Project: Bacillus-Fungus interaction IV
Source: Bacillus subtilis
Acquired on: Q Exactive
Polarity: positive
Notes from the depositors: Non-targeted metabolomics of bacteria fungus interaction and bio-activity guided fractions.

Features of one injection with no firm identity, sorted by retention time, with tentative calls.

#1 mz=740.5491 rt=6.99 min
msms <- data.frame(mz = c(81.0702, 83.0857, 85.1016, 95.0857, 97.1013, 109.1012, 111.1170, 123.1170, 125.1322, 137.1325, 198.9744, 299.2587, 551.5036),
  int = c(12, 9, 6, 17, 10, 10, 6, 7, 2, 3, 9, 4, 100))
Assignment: By mass alone: 123.1170 C9H15+, 111.1170 C8H15+, 109.1012 C8H13+, 97.1013 C7H13+, 95.0857 C7H11+, 85.1016 C6H13+, 83.0857 C6H11+, 81.0702 C6H9+. Ranked ion formulas (unconfirmed): C45H74NO7+ 0.29; C38H78NO12+ 0.20. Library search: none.

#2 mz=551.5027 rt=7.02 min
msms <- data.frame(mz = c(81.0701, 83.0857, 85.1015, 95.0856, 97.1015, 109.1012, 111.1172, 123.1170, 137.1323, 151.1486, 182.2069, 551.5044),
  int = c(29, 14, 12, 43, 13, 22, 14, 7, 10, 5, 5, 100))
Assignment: Best ion formula, uncertain: C35H67O4+. Class: Glycerolipids.
Assigned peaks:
- 81.0701: C6H9+
- 83.0857: C6H11+
- 85.1015: C6H13+
- 95.0856: C7H11+
- 97.1015: C7H13+
- 109.1012: C8H13+
- 111.1172: C8H15+
- 123.1170: C9H15+
- 137.1323: C10H17+
- 151.1486: C11H19+
- 551.5044: C35H67O4+ precursor

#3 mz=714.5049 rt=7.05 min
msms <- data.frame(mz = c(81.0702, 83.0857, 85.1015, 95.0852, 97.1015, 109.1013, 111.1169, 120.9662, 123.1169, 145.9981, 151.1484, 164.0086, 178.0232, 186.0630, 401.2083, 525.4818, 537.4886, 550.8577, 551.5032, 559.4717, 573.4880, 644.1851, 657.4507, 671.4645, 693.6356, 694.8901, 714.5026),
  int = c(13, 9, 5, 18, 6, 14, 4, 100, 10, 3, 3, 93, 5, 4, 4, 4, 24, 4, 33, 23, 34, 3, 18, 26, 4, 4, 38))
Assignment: Ion formula C37H74NNaO8P+; adduct and structure open. Class: Glycerophospholipids.
Assigned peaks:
- 81.0702: C6H9+
- 83.0857: C6H11+
- 85.1015: C6H13+
- 95.0852: C7H11+
- 97.1015: C7H13+
- 109.1013: C8H13+
- 123.1169: C9H15+
- 164.0086: C2H8NNaO4P+
- 178.0232: C3H10NNaO4P+
- 401.2083: C18H35NaO6P+
- 573.4880: C35H66NaO4+
- 671.4645: C35H69NaO8P+ (loss of C2H5N)
- 714.5026: C37H74NNaO8P+ precursor

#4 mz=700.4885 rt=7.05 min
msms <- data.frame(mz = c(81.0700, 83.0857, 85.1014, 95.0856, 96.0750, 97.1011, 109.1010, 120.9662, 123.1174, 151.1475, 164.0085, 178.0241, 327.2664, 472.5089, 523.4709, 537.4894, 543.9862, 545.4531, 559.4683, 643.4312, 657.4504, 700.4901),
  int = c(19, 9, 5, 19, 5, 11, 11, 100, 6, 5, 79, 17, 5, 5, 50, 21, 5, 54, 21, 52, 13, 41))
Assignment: Ion formula C36H72NNaO8P+; adduct and structure open. Class: Glycerophospholipids.
Assigned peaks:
- 81.0700: C6H9+
- 83.0857: C6H11+
- 85.1014: C6H13+
- 95.0856: C7H11+
- 97.1011: C7H13+
- 109.1010: C8H13+
- 123.1174: C9H15+
- 151.1475: C11H19+
- 164.0085: C2H8NNaO4P+
- 178.0241: C3H10NNaO4P+
- 537.4894: C34H65O4+
- 545.4531: C33H62NaO4+
- 559.4683: C34H64NaO4+
- 643.4312: C33H65NaO8P+ (loss of C3H7N)
- 657.4504: C34H67NaO8P+ (loss of C2H5N)
- 700.4901: C36H72NNaO8P+ precursor

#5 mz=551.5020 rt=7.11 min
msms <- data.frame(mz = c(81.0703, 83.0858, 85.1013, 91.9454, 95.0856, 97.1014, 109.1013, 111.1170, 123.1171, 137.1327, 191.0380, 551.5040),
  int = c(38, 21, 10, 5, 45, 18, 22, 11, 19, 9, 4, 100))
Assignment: Best ion formula, uncertain: C35H67O4+. Class: Glycerolipids.
Assigned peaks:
- 81.0703: C6H9+
- 83.0858: C6H11+
- 85.1013: C6H13+
- 95.0856: C7H11+
- 97.1014: C7H13+
- 109.1013: C8H13+
- 111.1170: C8H15+
- 123.1171: C9H15+
- 137.1327: C10H17+
- 551.5040: C35H67O4+ precursor

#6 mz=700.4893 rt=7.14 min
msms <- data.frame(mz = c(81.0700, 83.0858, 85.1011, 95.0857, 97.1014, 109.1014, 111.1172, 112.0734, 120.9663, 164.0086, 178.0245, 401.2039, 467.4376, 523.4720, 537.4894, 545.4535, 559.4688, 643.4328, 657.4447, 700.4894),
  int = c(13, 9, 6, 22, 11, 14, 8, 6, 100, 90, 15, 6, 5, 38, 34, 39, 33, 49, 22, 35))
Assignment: Ion formula C36H72NNaO8P+; adduct and structure open. Class: Glycerophospholipids.
Assigned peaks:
- 81.0700: C6H9+
- 83.0858: C6H11+
- 85.1011: C6H13+
- 95.0857: C7H11+
- 97.1014: C7H13+
- 109.1014: C8H13+
- 111.1172: C8H15+
- 112.0734: C4H11NNaO+
- 164.0086: C2H8NNaO4P+
- 178.0245: C3H10NNaO4P+
- 537.4894: C34H65O4+
- 545.4535: C33H62NaO4+
- 559.4688: C34H64NaO4+
- 643.4328: C33H65NaO8P+ (loss of C3H7N)
- 657.4447: C34H67NaO8P+ (loss of C2H5N)
- 700.4894: C36H72NNaO8P+ precursor

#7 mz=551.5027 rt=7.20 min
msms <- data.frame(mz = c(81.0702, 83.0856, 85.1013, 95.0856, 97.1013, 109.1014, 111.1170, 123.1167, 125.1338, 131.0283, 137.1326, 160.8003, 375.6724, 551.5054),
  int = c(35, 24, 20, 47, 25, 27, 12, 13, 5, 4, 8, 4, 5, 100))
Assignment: Best ion formula, uncertain: C35H67O4+. Class: Glycerolipids.
Assigned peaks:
- 81.0702: C6H9+
- 83.0856: C6H11+
- 85.1013: C6H13+
- 95.0856: C7H11+
- 97.1013: C7H13+
- 109.1014: C8H13+
- 111.1170: C8H15+
- 123.1167: C9H15+
- 137.1326: C10H17+
- 551.5054: C35H67O4+ precursor

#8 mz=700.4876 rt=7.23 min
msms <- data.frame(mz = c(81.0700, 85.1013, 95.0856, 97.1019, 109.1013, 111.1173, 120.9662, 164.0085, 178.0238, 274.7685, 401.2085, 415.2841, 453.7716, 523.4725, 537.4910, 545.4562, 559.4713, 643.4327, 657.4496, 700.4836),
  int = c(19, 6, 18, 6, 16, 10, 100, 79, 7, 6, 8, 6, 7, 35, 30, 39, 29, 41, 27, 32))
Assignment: Ion formula C36H72NNaO8P+; adduct and structure open. Class: Glycerophospholipids.
Assigned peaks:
- 81.0700: C6H9+
- 85.1013: C6H13+
- 95.0856: C7H11+
- 97.1019: C7H13+
- 109.1013: C8H13+
- 111.1173: C8H15+
- 164.0085: C2H8NNaO4P+
- 178.0238: C3H10NNaO4P+
- 401.2085: C18H35NaO6P+
- 415.2841: C19H44O7P+
- 537.4910: C34H65O4+
- 559.4713: C34H64NaO4+
- 643.4327: C33H65NaO8P+ (loss of C3H7N)
- 657.4496: C34H67NaO8P+ (loss of C2H5N)
- 700.4836: C36H72NNaO8P+ precursor

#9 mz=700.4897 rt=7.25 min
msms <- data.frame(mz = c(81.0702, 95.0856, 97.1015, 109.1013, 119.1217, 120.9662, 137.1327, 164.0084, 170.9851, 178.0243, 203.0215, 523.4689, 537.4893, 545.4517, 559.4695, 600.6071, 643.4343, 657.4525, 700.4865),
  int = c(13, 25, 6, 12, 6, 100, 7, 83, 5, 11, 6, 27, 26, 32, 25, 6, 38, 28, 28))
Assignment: Ion formula C36H72NNaO8P+; adduct and structure open. Class: Glycerophospholipids.
Assigned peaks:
- 81.0702: C6H9+
- 95.0856: C7H11+
- 97.1015: C7H13+
- 109.1013: C8H13+
- 137.1327: C10H17+
- 164.0084: C2H8NNaO4P+
- 170.9851: C6H4O4P+
- 178.0243: C3H10NNaO4P+
- 523.4689: C31H64NaO4+
- 537.4893: C34H65O4+
- 559.4695: C34H64NaO4+
- 700.4865: C36H72NNaO8P+ precursor

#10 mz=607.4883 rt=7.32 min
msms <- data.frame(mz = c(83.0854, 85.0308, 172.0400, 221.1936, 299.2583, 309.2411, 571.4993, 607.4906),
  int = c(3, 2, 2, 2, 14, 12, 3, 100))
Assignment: C35H68NaO6+; most likely C35H68O6 as [M+Na]+. No structure assigned. This ion alone may not settle the call.
Assigned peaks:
- 83.0854: C6H11+
- 299.2583: C18H35O3+
- 309.2411: C17H34NaO3+
- 607.4906: C35H68NaO6+ precursor

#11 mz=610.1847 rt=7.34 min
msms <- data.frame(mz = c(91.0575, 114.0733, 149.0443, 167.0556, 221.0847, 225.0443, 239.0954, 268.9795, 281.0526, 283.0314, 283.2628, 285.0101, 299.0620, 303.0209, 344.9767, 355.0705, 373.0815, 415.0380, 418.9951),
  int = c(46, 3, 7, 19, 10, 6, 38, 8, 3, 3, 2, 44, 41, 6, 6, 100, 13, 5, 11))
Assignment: Reads as siloxane background ion.

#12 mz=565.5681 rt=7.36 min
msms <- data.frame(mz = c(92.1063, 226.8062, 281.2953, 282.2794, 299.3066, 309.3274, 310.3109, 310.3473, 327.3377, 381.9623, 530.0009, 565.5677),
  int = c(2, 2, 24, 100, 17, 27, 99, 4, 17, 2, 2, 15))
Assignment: [M+H]+ of C36H72N2O2; a weak lead is N-[2-(hexadecanoylamino)ethyl]octadecanamide, CCCCCCCCCCCCCCCCCC(=O)NCCNC(=O)CCCCCCCCCCCCCCC or something close to it. Class: Fatty Acyls.
Assigned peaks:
- 281.2953: C18H37N2+
- 282.2794: C18H36NO+
- 299.3066: C18H39N2O+
- 309.3274: C20H41N2+
- 310.3109: C20H40NO+
- 310.3473: C21H44N+
- 327.3377: C20H43N2O+
- 565.5677: C36H73N2O2+ precursor
Structure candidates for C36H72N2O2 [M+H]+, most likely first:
- N-[2-(hexadecanoylamino)ethyl]octadecanamide, CCCCCCCCCCCCCCCCCC(=O)NCCNC(=O)CCCCCCCCCCCCCCC (64%)
- none of these (36%)

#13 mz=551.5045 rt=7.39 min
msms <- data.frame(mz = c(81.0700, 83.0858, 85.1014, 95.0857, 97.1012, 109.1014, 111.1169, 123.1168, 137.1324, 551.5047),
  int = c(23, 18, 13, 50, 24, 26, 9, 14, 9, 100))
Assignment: Best ion formula, uncertain: C35H67O4+. Class: Glycerolipids.
Assigned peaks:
- 81.0700: C6H9+
- 83.0858: C6H11+
- 85.1014: C6H13+
- 95.0857: C7H11+
- 97.1012: C7H13+
- 109.1014: C8H13+
- 111.1169: C8H15+
- 123.1168: C9H15+
- 137.1324: C10H17+
- 551.5047: C35H67O4+ precursor

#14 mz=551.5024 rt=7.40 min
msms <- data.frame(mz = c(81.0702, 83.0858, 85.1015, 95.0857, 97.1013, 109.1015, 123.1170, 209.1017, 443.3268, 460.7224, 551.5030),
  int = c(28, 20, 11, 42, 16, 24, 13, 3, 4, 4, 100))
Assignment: Best ion formula, uncertain: C35H67O4+. Class: Glycerolipids.
Assigned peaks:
- 81.0702: C6H9+
- 83.0858: C6H11+
- 85.1015: C6H13+
- 95.0857: C7H11+
- 97.1013: C7H13+
- 109.1015: C8H13+
- 123.1170: C9H15+
- 551.5030: C35H67O4+ precursor

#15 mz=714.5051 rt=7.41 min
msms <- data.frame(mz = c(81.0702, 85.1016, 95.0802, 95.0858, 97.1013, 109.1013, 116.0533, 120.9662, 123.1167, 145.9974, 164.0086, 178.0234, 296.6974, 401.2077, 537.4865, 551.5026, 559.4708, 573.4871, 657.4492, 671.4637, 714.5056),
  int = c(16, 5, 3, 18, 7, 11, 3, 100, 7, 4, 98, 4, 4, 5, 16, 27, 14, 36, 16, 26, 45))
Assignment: Ion formula C37H74NNaO8P+; adduct and structure open. Class: Glycerophospholipids.
Assigned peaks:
- 81.0702: C6H9+
- 85.1016: C6H13+
- 95.0858: C7H11+
- 97.1013: C7H13+
- 109.1013: C8H13+
- 123.1167: C9H15+
- 164.0086: C2H8NNaO4P+
- 401.2077: C18H35NaO6P+
- 573.4871: C35H66NaO4+
- 657.4492: C34H67NaO8P+ (loss of C3H7N)
- 671.4637: C35H69NaO8P+ (loss of C2H5N)
- 714.5056: C37H74NNaO8P+ precursor

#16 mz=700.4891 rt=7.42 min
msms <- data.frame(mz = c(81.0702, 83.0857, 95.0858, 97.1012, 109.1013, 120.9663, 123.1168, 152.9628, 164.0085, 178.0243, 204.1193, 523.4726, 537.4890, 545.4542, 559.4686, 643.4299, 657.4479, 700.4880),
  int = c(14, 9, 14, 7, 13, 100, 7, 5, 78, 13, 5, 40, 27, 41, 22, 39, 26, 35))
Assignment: Ion formula C36H72NNaO8P+; adduct and structure open. Class: Glycerophospholipids.
Assigned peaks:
- 81.0702: C6H9+
- 83.0857: C6H11+
- 95.0858: C7H11+
- 97.1012: C7H13+
- 109.1013: C8H13+
- 123.1168: C9H15+
- 164.0085: C2H8NNaO4P+
- 178.0243: C3H10NNaO4P+
- 537.4890: C34H65O4+
- 545.4542: C33H62NaO4+
- 559.4686: C34H64NaO4+
- 643.4299: C33H65NaO8P+ (loss of C3H7N)
- 657.4479: C34H67NaO8P+ (loss of C2H5N)
- 700.4880: C36H72NNaO8P+ precursor

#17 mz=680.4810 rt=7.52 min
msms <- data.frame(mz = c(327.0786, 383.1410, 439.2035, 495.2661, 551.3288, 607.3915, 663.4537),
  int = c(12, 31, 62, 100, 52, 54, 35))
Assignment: [M+NH4]+ of C42H63O4P, probably Tris(2,4-di-tert-butylphenyl)phosphate, CC(C)(C)c1ccc(OP(=O)(Oc2ccc(C(C)(C)C)cc2C(C)(C)C)Oc2ccc(C(C)(C)C)cc2C(C)(C)C)c(C(C)(C)C)c1. Class: Organic phosphoric acids and derivatives.
Assigned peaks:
- 327.0786: C18H16O4P+
- 383.1410: C22H24O4P+
- 439.2035: C26H32O4P+
- 495.2661: C30H40O4P+
- 551.3288: C34H48O4P+
- 607.3915: C38H56O4P+ (loss of C4H11N)
- 663.4537: C42H64O4P+ (loss of NH3)
Structure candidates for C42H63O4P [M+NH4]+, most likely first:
- Tris(2,4-di-tert-butylphenyl)phosphate, CC(C)(C)c1ccc(OP(=O)(Oc2ccc(C(C)(C)C)cc2C(C)(C)C)Oc2ccc(C(C)(C)C)cc2C(C)(C)C)c(C(C)(C)C)c1 (84%)
- none of these (16%)

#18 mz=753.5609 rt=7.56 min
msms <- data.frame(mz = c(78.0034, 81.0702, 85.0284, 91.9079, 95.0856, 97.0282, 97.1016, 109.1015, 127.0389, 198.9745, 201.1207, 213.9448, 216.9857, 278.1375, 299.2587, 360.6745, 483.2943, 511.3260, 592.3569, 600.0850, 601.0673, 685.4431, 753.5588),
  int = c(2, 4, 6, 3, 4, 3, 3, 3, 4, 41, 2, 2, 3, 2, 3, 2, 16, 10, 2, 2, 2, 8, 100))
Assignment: By mass alone: 109.1015 C8H13+, 97.1016 C7H13+, 95.0856 C7H11+, 85.0284 C4H5O2+, 81.0702 C6H9+. No confident formula. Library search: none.

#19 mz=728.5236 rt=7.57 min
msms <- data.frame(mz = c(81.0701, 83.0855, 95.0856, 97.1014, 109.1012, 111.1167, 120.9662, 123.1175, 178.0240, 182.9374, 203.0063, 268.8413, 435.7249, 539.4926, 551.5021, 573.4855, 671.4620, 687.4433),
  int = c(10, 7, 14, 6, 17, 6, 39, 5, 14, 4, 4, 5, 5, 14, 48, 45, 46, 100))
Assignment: Ion formula C38H76NNaO8P+; adduct and structure open. Class: Glycerophospholipids.
Assigned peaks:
- 81.0701: C6H9+
- 83.0855: C6H11+
- 95.0856: C7H11+
- 97.1014: C7H13+
- 109.1012: C8H13+
- 111.1167: C8H15+
- 123.1175: C9H15+
- 178.0240: C3H10NNaO4P+
- 671.4620: C35H69NaO8P+ (loss of C3H7N)
